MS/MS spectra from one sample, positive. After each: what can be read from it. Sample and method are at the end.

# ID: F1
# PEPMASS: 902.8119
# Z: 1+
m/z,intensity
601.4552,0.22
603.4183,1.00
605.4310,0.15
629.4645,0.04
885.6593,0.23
Ion formula C57H108NO6+; adduct and structure open. Some main peaks are unassigned, so the spectrum may be mixed. tR 1749 s.

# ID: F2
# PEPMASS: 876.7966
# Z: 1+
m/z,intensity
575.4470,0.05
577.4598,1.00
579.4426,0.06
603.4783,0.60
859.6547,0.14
Ion formula probably C55H106NO6+. This scan alone may not settle the call. Some main peaks are unassigned, so the spectrum may be mixed. tR 1752 s.

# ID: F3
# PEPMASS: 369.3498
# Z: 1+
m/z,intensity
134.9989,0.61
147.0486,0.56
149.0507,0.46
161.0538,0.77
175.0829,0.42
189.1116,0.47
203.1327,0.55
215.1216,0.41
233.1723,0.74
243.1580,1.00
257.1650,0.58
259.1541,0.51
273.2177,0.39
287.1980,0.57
Ion formula C27H45+; adduct and structure open. This scan alone may not settle the call. Some main peaks are unassigned, so the spectrum may be mixed. tR 1752 s.

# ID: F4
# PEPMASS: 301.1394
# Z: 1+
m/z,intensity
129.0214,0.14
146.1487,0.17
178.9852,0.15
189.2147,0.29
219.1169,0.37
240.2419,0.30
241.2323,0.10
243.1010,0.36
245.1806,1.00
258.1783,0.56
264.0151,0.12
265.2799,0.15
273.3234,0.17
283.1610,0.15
Ion formula probably C16H22NaO4+. This scan alone may not settle the call. tR 1752 s.

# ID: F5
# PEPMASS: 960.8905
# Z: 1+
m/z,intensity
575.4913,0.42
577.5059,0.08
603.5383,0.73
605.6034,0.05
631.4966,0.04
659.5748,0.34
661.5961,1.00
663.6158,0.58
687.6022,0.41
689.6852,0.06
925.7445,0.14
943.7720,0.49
Ion formula C61H118NO6+; adduct and structure open. This scan alone may not settle the call. tR 1757 s.

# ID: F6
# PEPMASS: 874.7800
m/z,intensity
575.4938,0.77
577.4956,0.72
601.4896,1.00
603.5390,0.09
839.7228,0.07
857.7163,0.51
Ion formula probably C55H104NO6+. Some main peaks are unassigned, so the spectrum may be mixed. tR 1758 s.

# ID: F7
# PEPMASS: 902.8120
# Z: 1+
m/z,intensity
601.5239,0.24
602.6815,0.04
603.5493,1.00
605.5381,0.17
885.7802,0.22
Ion formula probably C57H108NO6+. Some main peaks are unassigned, so the spectrum may be mixed. tR 1759 s.

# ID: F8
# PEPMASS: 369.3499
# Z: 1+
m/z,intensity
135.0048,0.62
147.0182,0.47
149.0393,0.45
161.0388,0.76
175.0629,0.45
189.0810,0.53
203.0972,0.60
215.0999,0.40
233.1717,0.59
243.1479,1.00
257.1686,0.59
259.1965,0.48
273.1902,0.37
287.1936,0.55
Ion formula C27H45+; adduct and structure open. This scan alone may not settle the call. Some main peaks are unassigned, so the spectrum may be mixed. tR 1761 s.

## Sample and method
Organism or sample type: Homo sapiens
Instrument: LTQ Velos ETD
Method: LC-MS/MS lipidomics positive mode
Clinical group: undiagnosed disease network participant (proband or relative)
Material: blood plasma
Project: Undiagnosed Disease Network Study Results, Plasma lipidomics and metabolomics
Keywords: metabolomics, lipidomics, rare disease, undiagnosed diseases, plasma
